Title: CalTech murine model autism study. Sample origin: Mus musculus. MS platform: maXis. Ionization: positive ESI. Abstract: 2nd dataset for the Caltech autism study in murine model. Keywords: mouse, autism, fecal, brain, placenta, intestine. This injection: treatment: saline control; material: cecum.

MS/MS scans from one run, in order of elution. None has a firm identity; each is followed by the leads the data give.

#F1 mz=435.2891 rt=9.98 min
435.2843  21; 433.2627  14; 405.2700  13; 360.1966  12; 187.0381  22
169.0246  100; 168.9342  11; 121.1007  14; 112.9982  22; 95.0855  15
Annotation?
By mass alone: 169.0246 C6H5N2O4+, 121.1007 C9H13+, 95.0855 C7H11+. No confident formula. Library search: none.

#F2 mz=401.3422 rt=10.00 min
401.3384  22; 193.1210  6; 191.1060  10 C12H15O2+; 178.0927  4; 177.0924  35
163.0756  10 C10H11O2+; 151.0732  9; 138.0650  5; 137.0598  100 C8H9O2+; 111.1157  5
Identity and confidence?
Likely formula C27H44O2 ([M+H]+, ion C27H45O2+). This scan alone may not settle the call.
Candidates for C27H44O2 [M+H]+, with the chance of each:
- CC(=CCCC(C)CCCC1(C)CCc2cc(O)cc(C)c2O1)CCCC(C)C (0.16)
- CC(=CCCC1(C)CCc2cc(O)cc(C)c2O1)CCCC(C)CCCC(C)C (0.14)
- CC(C)=CCCC(C)CCCC(C)CCCC1(C)CCc2cc(O)cc(C)c2O1 (0.07)
- Cc1cc(O)cc2c1OC(C)(C=CCC(C)CCCC(C)CCCC(C)C)CC2 (0.06)
- not listed (0.57)

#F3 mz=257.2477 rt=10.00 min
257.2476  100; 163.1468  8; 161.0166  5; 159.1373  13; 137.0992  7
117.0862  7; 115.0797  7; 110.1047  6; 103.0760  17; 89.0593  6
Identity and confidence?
Ion formula C16H33O2+; adduct and structure open. May be an in-source fragment.
